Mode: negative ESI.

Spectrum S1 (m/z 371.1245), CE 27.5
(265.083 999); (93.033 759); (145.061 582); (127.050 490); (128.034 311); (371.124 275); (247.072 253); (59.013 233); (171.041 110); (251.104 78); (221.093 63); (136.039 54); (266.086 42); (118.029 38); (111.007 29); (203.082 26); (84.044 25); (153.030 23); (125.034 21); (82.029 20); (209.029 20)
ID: C19H19N2O6-; most likely C19H20N2O6 as [M-H]-. No structure assigned.

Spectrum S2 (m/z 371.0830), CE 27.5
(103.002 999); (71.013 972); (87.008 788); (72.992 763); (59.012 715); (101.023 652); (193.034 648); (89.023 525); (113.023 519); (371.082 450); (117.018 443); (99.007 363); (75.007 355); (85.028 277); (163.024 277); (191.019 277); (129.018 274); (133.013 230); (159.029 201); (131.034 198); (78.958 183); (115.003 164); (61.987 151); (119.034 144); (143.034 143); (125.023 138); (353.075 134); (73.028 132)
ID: Composition C12H19O13-; not identified further.

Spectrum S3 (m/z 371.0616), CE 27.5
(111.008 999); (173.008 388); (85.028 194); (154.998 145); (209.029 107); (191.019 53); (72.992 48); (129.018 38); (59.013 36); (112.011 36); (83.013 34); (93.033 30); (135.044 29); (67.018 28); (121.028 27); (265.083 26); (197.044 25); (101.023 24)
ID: Best ion formula, uncertain: C15H15O11-.

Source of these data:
Species named by the depositors: Cucurbita moschata
Acquired on: Q Exactive
Data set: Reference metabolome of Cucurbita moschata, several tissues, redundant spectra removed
